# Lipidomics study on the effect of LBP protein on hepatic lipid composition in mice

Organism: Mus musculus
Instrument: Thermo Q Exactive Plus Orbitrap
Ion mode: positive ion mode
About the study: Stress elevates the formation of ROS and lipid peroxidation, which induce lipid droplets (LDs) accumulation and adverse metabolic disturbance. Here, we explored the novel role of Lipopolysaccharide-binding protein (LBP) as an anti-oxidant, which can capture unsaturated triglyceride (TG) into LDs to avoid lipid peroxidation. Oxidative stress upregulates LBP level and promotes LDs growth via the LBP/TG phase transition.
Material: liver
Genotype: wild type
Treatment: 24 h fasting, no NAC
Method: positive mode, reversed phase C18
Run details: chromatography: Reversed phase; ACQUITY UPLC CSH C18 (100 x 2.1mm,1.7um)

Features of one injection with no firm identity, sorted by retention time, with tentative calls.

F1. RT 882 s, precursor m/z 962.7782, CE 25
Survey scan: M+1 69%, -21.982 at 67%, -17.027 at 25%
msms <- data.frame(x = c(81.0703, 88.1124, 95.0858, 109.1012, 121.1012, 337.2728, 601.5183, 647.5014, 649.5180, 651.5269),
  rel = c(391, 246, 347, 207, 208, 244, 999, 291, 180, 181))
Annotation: Low-mass fragments fit 121.1012 C9H13+, 109.1012 C8H13+, 95.0858 C7H11+, 88.1124 C5H14N+, 81.0703 C6H9+. No formula scored well. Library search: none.

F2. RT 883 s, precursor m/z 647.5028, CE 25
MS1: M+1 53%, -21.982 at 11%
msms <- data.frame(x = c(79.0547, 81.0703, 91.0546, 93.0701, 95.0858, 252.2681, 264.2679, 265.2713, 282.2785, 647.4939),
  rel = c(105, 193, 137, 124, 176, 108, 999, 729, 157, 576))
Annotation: Low-mass fragments fit 95.0858 C7H11+, 93.0701 C7H9+, 91.0546 C7H7+, 81.0703 C6H9+, 79.0547 C6H7+. No formula scored well. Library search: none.

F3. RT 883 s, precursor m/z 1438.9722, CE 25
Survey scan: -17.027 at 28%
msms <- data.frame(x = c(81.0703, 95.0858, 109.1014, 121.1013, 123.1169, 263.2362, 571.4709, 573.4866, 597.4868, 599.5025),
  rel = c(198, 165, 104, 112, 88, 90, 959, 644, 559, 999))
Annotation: Ion formula probably C79H142NO17P2+. Much of the strong signal is not assigned to this ion.

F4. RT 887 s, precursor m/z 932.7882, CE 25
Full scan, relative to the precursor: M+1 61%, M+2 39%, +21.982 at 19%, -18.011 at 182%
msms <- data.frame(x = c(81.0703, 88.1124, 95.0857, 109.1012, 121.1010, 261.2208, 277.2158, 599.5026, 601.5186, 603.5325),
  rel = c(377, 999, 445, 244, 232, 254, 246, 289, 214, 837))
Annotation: Ion formula probably C57H106NO8+. A better scan would help confirm this. Confidence 0.78.
Assigned peaks: 81.0703: C6H9+; 95.0857: C7H11+; 109.1012: C8H13+; 121.1010: C9H13+; 261.2208: C18H29O+; 277.2158: C18H29O2+; 599.5026: C39H67O4+; 601.5186: C39H69O4+

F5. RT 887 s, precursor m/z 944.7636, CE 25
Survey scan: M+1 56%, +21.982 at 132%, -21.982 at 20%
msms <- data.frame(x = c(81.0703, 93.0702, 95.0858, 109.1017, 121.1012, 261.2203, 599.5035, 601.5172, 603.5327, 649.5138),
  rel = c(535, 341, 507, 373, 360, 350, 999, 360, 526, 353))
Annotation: Ion formula probably C61H102NO6+. Confidence 0.86.
Assigned peaks: 81.0703: C6H9+; 93.0702: C7H9+; 95.0858: C7H11+; 109.1017: C8H13+; 121.1012: C9H13+; 599.5035: C39H67O4+

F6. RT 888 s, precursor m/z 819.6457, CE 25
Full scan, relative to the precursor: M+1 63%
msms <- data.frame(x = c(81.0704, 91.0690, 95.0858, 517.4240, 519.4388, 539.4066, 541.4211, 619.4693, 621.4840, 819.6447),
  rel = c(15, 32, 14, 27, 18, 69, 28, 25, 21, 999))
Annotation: Ion formula probably C51H88NaO6+.
Assigned peaks: 81.0704: C6H9+; 95.0858: C7H11+; 519.4388: C31H60NaO4+; 539.4066: C33H56NaO4+; 619.4693: C39H64NaO4+; 621.4840: C39H66NaO4+; 819.6447: C51H88NaO6+ (precursor)

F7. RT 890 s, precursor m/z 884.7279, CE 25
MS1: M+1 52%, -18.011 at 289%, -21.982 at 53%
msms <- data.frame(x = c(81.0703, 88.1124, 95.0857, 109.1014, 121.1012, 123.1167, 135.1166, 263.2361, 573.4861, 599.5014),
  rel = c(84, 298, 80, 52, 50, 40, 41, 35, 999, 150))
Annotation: Ion formula probably C53H99NNaO7+. This ion alone may not settle the call. Confidence 0.73.
Assigned peaks: 81.0703: C6H9+; 88.1124: C5H14N+; 95.0857: C7H11+; 109.1014: C8H13+; 121.1012: C9H13+; 135.1166: C10H15+; 599.5014: C37H68NaO4+

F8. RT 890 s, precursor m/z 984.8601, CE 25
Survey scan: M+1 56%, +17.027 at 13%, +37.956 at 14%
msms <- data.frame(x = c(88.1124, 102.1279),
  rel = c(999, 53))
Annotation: Low-mass fragments fit 102.1279 C6H16N+, 88.1124 C5H14N+. No formula scored well. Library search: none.

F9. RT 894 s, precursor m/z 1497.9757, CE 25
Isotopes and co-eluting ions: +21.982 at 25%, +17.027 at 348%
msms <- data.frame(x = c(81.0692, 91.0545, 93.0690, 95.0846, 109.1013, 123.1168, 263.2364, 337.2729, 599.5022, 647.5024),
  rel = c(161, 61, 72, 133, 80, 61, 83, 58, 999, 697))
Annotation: Ion formula C85H143O17P2+; adduct and structure open. Much of the strong signal is not assigned to this ion.

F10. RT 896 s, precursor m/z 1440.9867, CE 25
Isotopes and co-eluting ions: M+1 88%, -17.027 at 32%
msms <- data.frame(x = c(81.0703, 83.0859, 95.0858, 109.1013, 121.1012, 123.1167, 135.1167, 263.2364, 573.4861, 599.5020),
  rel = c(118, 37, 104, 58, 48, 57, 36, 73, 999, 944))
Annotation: Ion formula probably C79H144NO17P2+. Much of the strong signal is not assigned to this ion.

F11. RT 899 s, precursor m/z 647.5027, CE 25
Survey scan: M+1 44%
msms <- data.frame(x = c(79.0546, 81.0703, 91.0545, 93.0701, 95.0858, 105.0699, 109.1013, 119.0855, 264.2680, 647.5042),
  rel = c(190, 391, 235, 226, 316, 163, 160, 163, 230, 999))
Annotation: Likely formula C43H68O5 ([M+H-H2O]+, ion C43H67O4+). A better scan would help confirm this. Confidence 0.82.
Assigned peaks: 79.0546: C6H7+; 81.0703: C6H9+; 91.0545: C7H7+; 93.0701: C7H9+; 95.0858: C7H11+; 105.0699: C8H9+; 109.1013: C8H13+; 119.0855: C9H11+; 647.5042: C43H67O4+ (precursor)

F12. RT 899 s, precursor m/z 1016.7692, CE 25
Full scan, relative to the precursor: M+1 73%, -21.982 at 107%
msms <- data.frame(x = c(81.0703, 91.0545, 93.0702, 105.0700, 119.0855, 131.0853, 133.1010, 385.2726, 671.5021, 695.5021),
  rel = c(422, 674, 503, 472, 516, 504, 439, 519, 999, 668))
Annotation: Ion formula probably C65H103NNaO6+. This ion alone may not settle the call. Confidence 0.77.
Assigned peaks: 81.0703: C6H9+; 91.0545: C7H7+; 93.0702: C7H9+; 105.0700: C8H9+; 119.0855: C9H11+; 131.0853: C10H11+; 133.1010: C10H13+

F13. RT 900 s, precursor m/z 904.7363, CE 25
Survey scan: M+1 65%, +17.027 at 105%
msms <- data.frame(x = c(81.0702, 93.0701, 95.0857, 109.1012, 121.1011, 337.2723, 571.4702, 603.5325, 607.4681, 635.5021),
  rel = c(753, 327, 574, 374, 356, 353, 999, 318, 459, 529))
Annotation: Ion formula probably C58H98NO6+. Confidence 0.86.
Assigned peaks: 81.0702: C6H9+; 93.0701: C7H9+; 95.0857: C7H11+; 109.1012: C8H13+; 121.1011: C9H13+; 635.5021: C42H67O4+

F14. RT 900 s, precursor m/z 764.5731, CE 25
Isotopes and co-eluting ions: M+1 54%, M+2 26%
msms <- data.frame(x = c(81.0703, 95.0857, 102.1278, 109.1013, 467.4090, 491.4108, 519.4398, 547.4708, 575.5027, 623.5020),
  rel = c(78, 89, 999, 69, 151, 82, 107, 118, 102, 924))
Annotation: Low-mass fragments fit 109.1013 C8H13+, 102.1278 C6H16N+, 95.0857 C7H11+, 81.0703 C6H9+. No formula scored well. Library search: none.

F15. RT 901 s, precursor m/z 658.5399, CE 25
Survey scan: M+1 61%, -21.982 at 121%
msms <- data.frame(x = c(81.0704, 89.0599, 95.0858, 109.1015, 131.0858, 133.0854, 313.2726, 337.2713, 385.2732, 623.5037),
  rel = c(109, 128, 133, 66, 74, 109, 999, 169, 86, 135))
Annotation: Ion formula C41H72NO5+; adduct and structure open.

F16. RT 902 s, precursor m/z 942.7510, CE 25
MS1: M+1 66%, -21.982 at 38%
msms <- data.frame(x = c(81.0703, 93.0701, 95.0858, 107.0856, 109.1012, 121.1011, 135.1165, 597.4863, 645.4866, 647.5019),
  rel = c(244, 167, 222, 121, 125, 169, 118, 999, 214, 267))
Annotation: Ion formula probably C59H101NNaO6+. This ion alone may not settle the call. Confidence 0.78.
Assigned peaks: 81.0703: C6H9+; 93.0701: C7H9+; 95.0858: C7H11+; 107.0856: C8H11+; 109.1012: C8H13+; 121.1011: C9H13+; 135.1165: C10H15+

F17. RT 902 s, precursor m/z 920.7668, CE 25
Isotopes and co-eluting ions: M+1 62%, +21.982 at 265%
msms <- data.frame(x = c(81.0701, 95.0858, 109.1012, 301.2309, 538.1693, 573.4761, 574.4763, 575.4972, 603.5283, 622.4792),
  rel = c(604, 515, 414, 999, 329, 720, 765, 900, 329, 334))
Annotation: Ion formula probably C59H102NO6+.

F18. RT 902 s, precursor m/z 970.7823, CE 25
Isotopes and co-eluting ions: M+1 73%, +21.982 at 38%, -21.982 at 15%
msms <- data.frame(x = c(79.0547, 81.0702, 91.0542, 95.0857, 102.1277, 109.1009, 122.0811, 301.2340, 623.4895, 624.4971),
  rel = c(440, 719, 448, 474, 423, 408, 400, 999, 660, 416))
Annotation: Ion formula C63H104NO6+; adduct and structure open. Confidence 0.96.
Assigned peaks: 79.0547: C6H7+; 81.0702: C6H9+; 91.0542: C7H7+; 95.0857: C7H11+; 109.1009: C8H13+; 623.4895: C40H65NO4+•; 624.4971: C40H66NO4+

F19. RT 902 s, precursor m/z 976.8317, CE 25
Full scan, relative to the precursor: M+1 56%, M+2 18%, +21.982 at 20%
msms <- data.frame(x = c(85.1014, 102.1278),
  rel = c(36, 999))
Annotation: Ion formula probably C63H110NO6+. Confidence 0.83.

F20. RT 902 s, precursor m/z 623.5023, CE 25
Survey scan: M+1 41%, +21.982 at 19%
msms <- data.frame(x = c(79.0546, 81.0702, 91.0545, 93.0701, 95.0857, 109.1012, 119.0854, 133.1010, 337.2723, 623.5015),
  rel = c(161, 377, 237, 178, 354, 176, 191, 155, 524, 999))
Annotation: Ion formula C41H67O4+; adduct and structure open. Confidence 0.93.
Assigned peaks: 79.0546: C6H7+; 81.0702: C6H9+; 91.0545: C7H7+; 93.0701: C7H9+; 95.0857: C7H11+; 109.1012: C8H13+; 119.0854: C9H11+; 133.1010: C10H13+; 623.5015: C41H67O4+ (precursor)

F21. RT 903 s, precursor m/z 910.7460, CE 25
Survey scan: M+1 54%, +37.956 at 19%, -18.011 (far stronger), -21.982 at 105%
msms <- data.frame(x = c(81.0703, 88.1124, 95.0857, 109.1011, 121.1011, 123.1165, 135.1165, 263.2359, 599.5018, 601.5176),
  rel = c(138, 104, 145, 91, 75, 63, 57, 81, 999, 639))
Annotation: Ion formula probably C55H101NNaO7+. This ion alone may not settle the call. Confidence 0.90.
Assigned peaks: 81.0703: C6H9+; 88.1124: C5H14N+; 95.0857: C7H11+; 109.1011: C8H13+; 121.1011: C9H13+; 123.1165: C9H15+; 135.1165: C10H15+; 263.2359: C16H32NaO+

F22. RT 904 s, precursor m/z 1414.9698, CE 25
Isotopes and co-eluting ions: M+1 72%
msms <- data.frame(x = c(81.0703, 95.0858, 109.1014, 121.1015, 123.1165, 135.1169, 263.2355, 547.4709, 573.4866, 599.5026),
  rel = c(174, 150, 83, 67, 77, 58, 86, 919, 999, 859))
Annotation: Ion formula probably C77H142NO17P2+. Much of the strong signal is not assigned to this ion.

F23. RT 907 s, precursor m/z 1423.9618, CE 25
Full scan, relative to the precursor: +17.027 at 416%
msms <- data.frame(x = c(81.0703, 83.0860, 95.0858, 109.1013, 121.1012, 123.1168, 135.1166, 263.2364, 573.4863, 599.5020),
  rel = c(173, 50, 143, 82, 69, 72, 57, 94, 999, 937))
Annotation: Ion formula C79H141O17P2+; adduct and structure open. Much of the strong signal is not assigned to this ion.

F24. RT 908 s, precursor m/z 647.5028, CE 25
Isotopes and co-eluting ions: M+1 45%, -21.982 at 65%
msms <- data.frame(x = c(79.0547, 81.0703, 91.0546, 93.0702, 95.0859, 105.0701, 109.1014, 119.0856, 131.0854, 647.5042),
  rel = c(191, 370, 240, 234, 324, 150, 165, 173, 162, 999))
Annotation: Likely formula C43H68O5 ([M+H-H2O]+, ion C43H67O4+). Confidence 0.86.
Assigned peaks: 79.0547: C6H7+; 81.0703: C6H9+; 91.0546: C7H7+; 93.0702: C7H9+; 95.0859: C7H11+; 105.0701: C8H9+; 109.1014: C8H13+; 119.0856: C9H11+; 131.0854: C10H11+; 647.5042: C43H67O4+ (precursor)

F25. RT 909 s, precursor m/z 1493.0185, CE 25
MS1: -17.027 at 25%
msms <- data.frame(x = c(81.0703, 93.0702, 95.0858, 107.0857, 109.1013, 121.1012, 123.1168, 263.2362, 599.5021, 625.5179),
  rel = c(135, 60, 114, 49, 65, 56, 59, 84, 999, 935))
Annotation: Ion formula probably C83H148NO17P2+. Much of the strong signal is not assigned to this ion.

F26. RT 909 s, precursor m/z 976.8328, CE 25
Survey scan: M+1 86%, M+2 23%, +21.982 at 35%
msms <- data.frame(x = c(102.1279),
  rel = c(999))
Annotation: Ion formula probably C63H110NO6+. Confidence 0.83.

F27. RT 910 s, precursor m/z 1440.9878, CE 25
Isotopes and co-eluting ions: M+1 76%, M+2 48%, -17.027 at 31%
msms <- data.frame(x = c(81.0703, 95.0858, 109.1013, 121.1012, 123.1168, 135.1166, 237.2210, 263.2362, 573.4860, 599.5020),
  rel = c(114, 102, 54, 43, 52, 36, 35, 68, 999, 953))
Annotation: Ion formula probably C79H144NO17P2+. Much of the strong signal is not assigned to this ion.

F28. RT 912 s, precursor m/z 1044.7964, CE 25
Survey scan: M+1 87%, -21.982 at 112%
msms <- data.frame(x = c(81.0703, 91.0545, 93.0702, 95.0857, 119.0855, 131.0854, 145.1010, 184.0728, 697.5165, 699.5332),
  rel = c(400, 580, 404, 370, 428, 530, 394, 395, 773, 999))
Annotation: Low-mass fragments fit 145.1010 C11H13+, 131.0854 C10H11+, 119.0855 C9H11+, 95.0857 C7H11+, 93.0702 C7H9+, 91.0545 C7H7+, 81.0703 C6H9+. No formula scored well. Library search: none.

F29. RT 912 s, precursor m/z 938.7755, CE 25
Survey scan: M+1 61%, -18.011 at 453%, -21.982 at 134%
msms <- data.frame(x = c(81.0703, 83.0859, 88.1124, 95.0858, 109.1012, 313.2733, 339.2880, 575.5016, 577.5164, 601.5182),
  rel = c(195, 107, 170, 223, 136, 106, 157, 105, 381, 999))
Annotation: Low-mass fragments fit 109.1012 C8H13+, 95.0858 C7H11+, 88.1124 C5H14N+, 83.0859 C6H11+, 81.0703 C6H9+. No formula scored well. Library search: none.

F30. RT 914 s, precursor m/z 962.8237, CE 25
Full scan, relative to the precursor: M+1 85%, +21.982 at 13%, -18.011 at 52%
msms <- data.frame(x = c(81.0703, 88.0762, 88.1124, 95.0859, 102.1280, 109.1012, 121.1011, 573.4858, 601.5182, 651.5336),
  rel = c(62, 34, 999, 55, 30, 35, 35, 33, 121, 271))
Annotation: Low-mass fragments fit 95.0859 C7H11+, 88.1124 C5H14N+, 81.0703 C6H9+. No formula scored well. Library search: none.

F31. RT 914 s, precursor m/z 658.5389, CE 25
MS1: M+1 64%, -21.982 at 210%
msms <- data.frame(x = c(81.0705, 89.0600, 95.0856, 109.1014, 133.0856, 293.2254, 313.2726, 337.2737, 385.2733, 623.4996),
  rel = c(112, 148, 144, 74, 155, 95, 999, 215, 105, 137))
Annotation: Ion formula C41H72NO5+; adduct and structure open.

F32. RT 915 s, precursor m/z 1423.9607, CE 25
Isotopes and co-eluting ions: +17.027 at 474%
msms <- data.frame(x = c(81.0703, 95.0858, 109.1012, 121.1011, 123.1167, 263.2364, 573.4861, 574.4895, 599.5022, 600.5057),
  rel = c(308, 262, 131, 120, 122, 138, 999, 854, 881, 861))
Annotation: Ion formula C79H141O17P2+; adduct and structure open. Much of the strong signal is not assigned to this ion.

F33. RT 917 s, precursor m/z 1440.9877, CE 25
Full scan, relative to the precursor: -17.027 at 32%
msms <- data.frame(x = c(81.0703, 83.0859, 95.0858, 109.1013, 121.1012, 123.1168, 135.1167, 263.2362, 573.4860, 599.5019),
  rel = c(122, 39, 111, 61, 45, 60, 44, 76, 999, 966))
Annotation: Ion formula probably C79H144NO17P2+. Much of the strong signal is not assigned to this ion.

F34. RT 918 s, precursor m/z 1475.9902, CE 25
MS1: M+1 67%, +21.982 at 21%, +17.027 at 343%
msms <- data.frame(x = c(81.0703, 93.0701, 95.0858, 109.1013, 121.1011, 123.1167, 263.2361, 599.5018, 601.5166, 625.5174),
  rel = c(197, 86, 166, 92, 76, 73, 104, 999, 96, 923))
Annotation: Ion formula probably C83H145O17P2+. Much of the strong signal is not assigned to this ion.
